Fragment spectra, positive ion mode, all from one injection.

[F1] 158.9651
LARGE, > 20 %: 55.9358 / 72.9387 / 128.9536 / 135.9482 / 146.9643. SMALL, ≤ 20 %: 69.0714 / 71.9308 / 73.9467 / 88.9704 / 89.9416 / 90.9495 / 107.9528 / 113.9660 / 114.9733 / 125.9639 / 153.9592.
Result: Reads as inorganic or metal-containing ion. RT 4.2 min.

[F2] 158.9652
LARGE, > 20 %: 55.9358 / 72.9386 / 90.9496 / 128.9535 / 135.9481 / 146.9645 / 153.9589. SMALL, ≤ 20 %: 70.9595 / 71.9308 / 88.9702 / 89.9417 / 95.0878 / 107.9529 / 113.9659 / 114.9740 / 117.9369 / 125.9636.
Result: Reads as inorganic or metal-containing ion. RT 4.2 min.

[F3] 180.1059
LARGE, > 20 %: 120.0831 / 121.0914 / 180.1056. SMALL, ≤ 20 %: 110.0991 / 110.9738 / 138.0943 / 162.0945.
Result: Neutral losses: H2O to 162.0945, C2H2O to 138.0943. RT 4.6 min.

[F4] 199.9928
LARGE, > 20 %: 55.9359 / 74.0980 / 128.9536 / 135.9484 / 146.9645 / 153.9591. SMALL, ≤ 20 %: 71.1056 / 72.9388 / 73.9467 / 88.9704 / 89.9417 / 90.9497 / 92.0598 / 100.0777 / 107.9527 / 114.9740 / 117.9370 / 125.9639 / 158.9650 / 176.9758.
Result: Reads as inorganic or metal-containing ion. RT 4.3 min.

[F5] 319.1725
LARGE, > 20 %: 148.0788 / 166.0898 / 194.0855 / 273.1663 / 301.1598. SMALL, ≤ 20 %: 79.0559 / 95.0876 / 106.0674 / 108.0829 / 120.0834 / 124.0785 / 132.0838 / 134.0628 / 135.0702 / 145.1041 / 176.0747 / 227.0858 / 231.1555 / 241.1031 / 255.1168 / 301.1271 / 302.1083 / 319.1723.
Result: Best ion formula, uncertain: C13H28NaO7+. Another ion of the same compound would help confirm this. Much of the strong signal is not assigned to this ion. RT 4.6 min.

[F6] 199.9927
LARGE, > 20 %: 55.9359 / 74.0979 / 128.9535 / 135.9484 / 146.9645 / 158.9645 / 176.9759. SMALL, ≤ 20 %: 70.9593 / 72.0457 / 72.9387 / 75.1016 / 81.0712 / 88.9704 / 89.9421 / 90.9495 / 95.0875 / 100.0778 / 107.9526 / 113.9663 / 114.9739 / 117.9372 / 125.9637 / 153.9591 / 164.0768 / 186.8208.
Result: Reads as inorganic or metal-containing ion. RT 4.5 min.

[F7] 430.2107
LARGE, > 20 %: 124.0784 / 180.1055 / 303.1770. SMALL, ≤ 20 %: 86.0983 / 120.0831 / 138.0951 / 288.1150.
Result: Best ion formula, uncertain: C21H33KN3O4+. Another ion of the same compound would help confirm this. Much of the strong signal is not assigned to this ion. RT 4.6 min.

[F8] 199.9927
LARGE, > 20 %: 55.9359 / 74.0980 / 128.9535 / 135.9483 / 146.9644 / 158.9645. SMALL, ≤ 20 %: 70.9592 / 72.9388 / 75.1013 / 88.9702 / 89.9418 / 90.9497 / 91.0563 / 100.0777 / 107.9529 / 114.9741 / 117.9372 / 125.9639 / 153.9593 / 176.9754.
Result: Reads as inorganic or metal-containing ion. RT 4.2 min.

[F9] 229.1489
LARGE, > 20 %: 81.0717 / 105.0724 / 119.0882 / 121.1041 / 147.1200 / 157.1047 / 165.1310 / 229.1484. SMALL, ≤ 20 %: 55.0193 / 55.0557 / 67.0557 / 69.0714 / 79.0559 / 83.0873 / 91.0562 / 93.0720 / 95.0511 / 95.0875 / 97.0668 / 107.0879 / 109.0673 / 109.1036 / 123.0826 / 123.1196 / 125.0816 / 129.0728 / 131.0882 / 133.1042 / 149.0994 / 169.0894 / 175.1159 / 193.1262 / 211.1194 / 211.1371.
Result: Neutral losses: 3 H2O to 175.1159. Small ions: 125.0816 C5H9N4+. RT 4.7 min.

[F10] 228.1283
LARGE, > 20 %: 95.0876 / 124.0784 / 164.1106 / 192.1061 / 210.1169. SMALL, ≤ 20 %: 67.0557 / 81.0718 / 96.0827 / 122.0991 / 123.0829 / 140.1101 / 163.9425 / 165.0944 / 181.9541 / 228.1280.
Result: Neutral losses: H2O to 210.1169, 2 H2O to 192.1061. RT 4.5 min.

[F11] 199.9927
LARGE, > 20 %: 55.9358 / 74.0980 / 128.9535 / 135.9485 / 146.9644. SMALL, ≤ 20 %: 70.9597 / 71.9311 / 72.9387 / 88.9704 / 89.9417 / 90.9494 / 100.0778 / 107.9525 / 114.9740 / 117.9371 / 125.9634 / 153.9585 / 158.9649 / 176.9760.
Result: Reads as inorganic or metal-containing ion. RT 4.4 min.

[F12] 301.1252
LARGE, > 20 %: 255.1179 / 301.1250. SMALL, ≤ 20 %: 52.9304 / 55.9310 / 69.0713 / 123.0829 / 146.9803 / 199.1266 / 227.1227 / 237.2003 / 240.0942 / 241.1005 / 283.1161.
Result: Candidate ion formulas, none certain: C9H21N2O9+ (score 0.26, explains 42%). RT 4.2 min.

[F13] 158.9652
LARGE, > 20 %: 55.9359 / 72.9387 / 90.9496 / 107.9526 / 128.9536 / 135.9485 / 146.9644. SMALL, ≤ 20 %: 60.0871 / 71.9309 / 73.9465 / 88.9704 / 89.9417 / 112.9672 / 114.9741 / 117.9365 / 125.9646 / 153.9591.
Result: Reads as inorganic or metal-containing ion. RT 4.3 min.

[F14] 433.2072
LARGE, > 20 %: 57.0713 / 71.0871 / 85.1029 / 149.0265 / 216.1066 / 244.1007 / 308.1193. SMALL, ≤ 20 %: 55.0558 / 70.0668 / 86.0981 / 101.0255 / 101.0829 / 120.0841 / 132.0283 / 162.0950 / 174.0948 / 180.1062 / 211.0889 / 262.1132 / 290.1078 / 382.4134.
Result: Ion formula C21H29N4O6+; adduct and structure open. This scan alone may not settle the call. Much of the strong signal is not assigned to this ion. RT 4.3 min.

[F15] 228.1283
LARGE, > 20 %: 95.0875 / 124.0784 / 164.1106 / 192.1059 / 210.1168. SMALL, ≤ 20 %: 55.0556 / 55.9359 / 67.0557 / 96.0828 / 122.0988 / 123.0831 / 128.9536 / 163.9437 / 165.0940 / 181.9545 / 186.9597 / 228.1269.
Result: Neutral losses: H2O to 210.1168, 2 H2O to 192.1059. RT 4.6 min.

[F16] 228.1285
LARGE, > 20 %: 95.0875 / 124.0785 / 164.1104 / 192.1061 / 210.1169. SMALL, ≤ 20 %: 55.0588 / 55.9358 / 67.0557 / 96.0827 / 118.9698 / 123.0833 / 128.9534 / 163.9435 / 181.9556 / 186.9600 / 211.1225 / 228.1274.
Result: Neutral losses: H2O to 210.1169, 2 H2O to 192.1061. RT 4.4 min.

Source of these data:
Organism or sample type: Mus musculus
Instrument: Q Exactive
Dataset: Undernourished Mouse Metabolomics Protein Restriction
